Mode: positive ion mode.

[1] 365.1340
365.1364  100 C20H22NaO5+ precursor | 363.2575  4 | 347.3694  7 | 342.8303  7 | 323.0794  6 | 277.1471  7 | 261.0669  6 | 251.1375  7 C16H20NaO+ | 243.0996  10 | 233.0747  7 C11H14NaO4+ | 167.0678  7
Annotation: Tentatively Di(propylene glycol) dibenzoate, CC(COCC(C)OC(=O)c1ccccc1)OC(=O)c1ccccc1 (C20H22O5, [M+Na]+). Another ion of the same compound would help confirm this. (p = 0.56). Observed at 1.4 min.

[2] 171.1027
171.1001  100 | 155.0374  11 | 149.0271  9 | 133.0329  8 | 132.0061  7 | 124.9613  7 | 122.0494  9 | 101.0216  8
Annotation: Best ion formula, uncertain: C9H15O3+. A better scan would help confirm this. Observed at 1.7 min.

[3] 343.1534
341.2675  6 | 327.2054  8 | 321.2344  9 | 320.9565  8 | 285.0668  8 | 223.1393  9 | 197.0465  9 | 164.0766  16 | 163.0745  100 C10H11O2+ | 162.9485  9 | 105.0341  37 C7H5O+
Annotation: Tentatively Di(propylene glycol) dibenzoate, CC(COCC(C)OC(=O)c1ccccc1)OC(=O)c1ccccc1 (C20H22O5, [M+H]+). A better scan would help confirm this. (p = 0.53). Observed at 1.7 min.
Candidates for C20H22O5 [M+H]+, with the chance of each: Di(propylene glycol) dibenzoate, CC(COCC(C)OC(=O)c1ccccc1)OC(=O)c1ccccc1 0.53; 2-(2-benzoyloxypropoxy)propyl benzoate, CC(COC(=O)c1ccccc1)OCC(C)OC(=O)c1ccccc1 0.18; 3-(3-benzoyloxypropoxy)propyl benzoate, O=C(OCCCOCCCOC(=O)c1ccccc1)c1ccccc1 0.06; 2-(1-benzoyloxypropan-2-yloxy)propyl benzoate, CC(COC(=O)c1ccccc1)OC(C)COC(=O)c1ccccc1 0.06; none of these 0.17

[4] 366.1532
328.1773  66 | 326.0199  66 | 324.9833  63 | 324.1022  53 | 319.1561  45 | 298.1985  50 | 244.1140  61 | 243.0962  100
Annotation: Best ion formula, uncertain: C16H25NNaO7+. Another ion of the same compound would help confirm this. Observed at 1.9 min.

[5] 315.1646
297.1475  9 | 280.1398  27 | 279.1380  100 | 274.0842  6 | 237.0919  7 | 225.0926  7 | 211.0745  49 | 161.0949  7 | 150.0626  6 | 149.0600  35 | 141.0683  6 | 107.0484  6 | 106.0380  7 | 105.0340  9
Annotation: Likely metal adduct ion. (p = 0.55). Observed at 2.7 min.

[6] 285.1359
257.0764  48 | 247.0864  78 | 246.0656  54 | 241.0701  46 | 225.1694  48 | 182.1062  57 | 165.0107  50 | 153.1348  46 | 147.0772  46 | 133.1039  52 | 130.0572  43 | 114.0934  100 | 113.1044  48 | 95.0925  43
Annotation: Best ion formula, uncertain: C14H21O6+. Another ion of the same compound would help confirm this. Observed at 2.9 min.

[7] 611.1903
466.1394  6 | 465.1414  19 C22H25O11+ | 463.1220  9 C22H23O11+ | 449.1478  8 | 431.1323  8 C22H23O9+ | 413.1245  8 | 304.0895  22 | 303.0863  100 C16H15O6+ | 301.0699  14 C16H13O6+ | 177.0542  23 C10H9O3+ | 154.0217  5 | 153.0179  18 C7H5O4+ | 147.0654  9 C6H11O4+ | 129.0563  5
Annotation: Likely Neohesperidin, COc1ccc(C2CC(=O)c3c(O)cc(OC4OC(CO)C(O)C(O)C4OC4OC(C)C(O)C(O)C4O)cc3O2)cc1O or a close isomer (C28H34O15, [M+H]+). (p = 0.85). Observed at 3.1 min.
Candidates for C28H34O15 [M+H]+, with the chance of each: Hesperidin, COc1ccc(C2CC(=O)c3c(O)cc(OC4OC(COC5OC(C)C(O)C(O)C5O)C(O)C(O)C4O)cc3O2)cc1O 0.25; Neohesperidin, COc1ccc(C2CC(=O)c3c(O)cc(OC4OC(CO)C(O)C(O)C4OC4OC(C)C(O)C(O)C4O)cc3O2)cc1O 0.07; COc1cc(C2CC(=O)c3c(O)cc(OC4OC(CO)C(O)C(O)C4OC4OC(C)C(O)C(O)C4O)cc3O2)ccc1O 0.05; none of these 0.63

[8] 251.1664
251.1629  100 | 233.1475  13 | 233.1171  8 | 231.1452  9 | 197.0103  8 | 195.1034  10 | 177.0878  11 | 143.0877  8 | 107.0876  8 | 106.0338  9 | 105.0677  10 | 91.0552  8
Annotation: Best ion formula, uncertain: C15H23O3+. A better scan would help confirm this. Observed at 3.8 min.

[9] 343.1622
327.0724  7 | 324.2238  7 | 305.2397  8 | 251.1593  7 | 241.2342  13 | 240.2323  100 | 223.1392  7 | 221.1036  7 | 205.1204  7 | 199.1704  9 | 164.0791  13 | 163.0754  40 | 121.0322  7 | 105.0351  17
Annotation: Best ion formula, uncertain: C19H23N2O4+. A better scan would help confirm this. Much of the strong signal is not assigned to this ion. Observed at 4.6 min.

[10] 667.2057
665.2936  10 | 605.0252  5 | 511.7259  4 | 356.0916  8 | 355.0821  16 | 354.0851  27 | 353.0793  100 | 352.2144  7 | 337.1044  7 | 229.1487  4 | 227.1277  4 C12H19O4+ | 200.1707  4 | 149.0587  6 C9H9O2+ | 109.0647  4 C7H9O+
Annotation: Best ion formula, uncertain: C32H36NaO14+. A better scan would help confirm this. (p = 0.73). Observed at 5.4 min.

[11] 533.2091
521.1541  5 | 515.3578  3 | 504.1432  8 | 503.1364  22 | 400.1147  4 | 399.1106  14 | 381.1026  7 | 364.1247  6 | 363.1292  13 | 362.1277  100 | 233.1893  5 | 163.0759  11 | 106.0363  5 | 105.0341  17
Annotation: Likely C#CCN(Cc1cc2c(=O)[nH]c(C)nc2cc1C)c1ccc(C(=O)NC(CCc2nn[nH]n2)C(=O)O)c(F)c1 (C26H25FN8O4, [M+H]+). Likely class: Benzene and substituted derivatives. (p = 0.79). Observed at 6.0 min.
Candidates for C26H25FN8O4 [M+H]+, with the chance of each: C#CCN(Cc1cc2c(=O)[nH]c(C)nc2cc1C)c1ccc(C(=O)NC(CCc2nn[nH]n2)C(=O)O)c(F)c1 0.79; none of these 0.21

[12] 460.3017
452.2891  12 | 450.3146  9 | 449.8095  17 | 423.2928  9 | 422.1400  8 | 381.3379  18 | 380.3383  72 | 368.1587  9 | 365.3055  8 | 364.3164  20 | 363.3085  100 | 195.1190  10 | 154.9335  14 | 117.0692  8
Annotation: Best ion formula, uncertain: C20H47NO8P+. Another ion of the same compound would help confirm this. Observed at 6.3 min.

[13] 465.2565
393.1509  4 | 388.3132  5 | 386.2959  27 | 385.2919  100 C20H42NaO5+ (loss of HPO3) | 380.1877  5 | 363.3078  12 C20H43O5+ | 283.1700  4 | 255.2371  5 | 233.1262  5 | 231.1935  5 C13H27O3+ | 208.1612  5 | 171.0304  5 | 133.0832  8 | 115.1113  5 C7H15O+
Annotation: [M+Na]+ of C20H43O8P; a weak lead is CCCCCCCCCCCCOCCOCCOCCOCCOP(=O)(O)O or something close to it. Another ion of the same compound would help confirm this. (p = 0.60). Observed at 6.4 min.

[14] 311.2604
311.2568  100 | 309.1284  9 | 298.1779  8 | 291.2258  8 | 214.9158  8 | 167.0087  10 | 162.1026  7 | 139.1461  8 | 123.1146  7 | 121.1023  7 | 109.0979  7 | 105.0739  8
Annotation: Best ion formula, uncertain: C19H35O3+. A better scan would help confirm this. Observed at 6.8 min.

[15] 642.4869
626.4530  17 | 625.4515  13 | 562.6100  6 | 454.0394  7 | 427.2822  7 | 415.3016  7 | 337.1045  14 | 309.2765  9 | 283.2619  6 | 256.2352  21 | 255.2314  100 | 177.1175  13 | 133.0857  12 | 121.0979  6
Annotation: Best ion formula, uncertain: C33H69O11+. What was isolated is the M+1 isotope of that ion. (p = 0.55). Observed at 6.9 min.

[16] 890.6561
888.0338  8 | 887.6202  8 | 539.1075  8 | 502.3203  8 | 499.3570  8 | 378.3139  8 | 284.2665  17 | 283.2637  100 C18H35O2+ | 282.1773  8 | 255.2086  8 C19H27+ | 227.1995  8 C14H27O2+ | 149.1362  8 | 123.1190  8 | 98.9738  7
Annotation: Best ion formula, uncertain: C48H93NO11P+. A better scan would help confirm this. (p = 0.71). Observed at 7.5 min.

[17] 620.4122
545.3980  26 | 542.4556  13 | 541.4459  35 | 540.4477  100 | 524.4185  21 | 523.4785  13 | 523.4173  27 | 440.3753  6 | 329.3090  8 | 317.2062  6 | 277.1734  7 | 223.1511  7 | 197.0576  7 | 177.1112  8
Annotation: Best ion formula, uncertain: C30H63KNO9+. Another ion of the same compound would help confirm this. Observed at 7.5 min.

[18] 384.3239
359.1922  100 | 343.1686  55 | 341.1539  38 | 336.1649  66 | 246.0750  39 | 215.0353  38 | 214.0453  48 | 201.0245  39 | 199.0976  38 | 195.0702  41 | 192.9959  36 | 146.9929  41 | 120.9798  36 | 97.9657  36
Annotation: Best ion formula, uncertain: C26H42NO+. A better scan would help confirm this. Observed at 7.7 min.

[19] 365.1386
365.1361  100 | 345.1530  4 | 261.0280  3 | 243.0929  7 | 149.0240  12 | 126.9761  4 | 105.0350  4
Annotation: Best ion formula, uncertain: C20H22NaO5+. Another ion of the same compound would help confirm this. Observed at 8.0 min.

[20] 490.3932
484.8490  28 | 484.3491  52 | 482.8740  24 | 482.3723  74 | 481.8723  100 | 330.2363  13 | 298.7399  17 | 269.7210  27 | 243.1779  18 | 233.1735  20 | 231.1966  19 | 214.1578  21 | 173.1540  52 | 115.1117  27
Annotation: Best ion formula, uncertain: C30H52NO4+. A better scan would help confirm this. Much of the strong signal is not assigned to this ion. Observed at 8.1 min.

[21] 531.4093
407.3031  18 | 349.2574  19 | 291.2178  42 C15H31O5+ | 233.1760  47 C12H25O4+ | 232.1997  15 | 231.1960  25 C13H27O3+ | 204.1562  15 | 175.1324  63 C9H19O3+ | 174.1561  19 | 173.1527  100 C10H21O2+ | 141.1147  29 | 125.1369  14 | 117.0913  23 C6H13O2+ | 115.1108  34 C7H15O+
Annotation: Best ion formula, uncertain: C33H55O5+. (p = 0.63). Observed at 8.5 min.

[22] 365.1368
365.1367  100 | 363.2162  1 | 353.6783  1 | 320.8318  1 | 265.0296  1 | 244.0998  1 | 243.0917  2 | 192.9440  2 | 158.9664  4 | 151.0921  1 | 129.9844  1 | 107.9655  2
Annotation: Best ion formula, uncertain: C20H22NaO5+. A better scan would help confirm this. Observed at 9.3 min.

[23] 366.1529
330.2013  40 | 324.3278  36 | 243.0978  64 | 165.0824  38 | 163.0756  42 C10H11O2+ | 129.9870  100 | 91.0555  44 C7H7+
Annotation: Best ion formula, uncertain: C16H25NNaO7+. Another ion of the same compound would help confirm this. (p = 0.61). Observed at 9.7 min.

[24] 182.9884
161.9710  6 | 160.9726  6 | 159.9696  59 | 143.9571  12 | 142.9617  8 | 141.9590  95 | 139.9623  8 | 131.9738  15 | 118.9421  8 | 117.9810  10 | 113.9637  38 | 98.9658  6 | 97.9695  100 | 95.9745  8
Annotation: Likely inorganic or metal-containing ion. (p = 0.80). Observed at 10.0 min.

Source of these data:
Species: Homo sapiens
Acquired on: maXis
Study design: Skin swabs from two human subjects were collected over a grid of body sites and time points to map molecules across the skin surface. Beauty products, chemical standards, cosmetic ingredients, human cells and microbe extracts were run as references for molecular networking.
This injection: material: skin swab
Project: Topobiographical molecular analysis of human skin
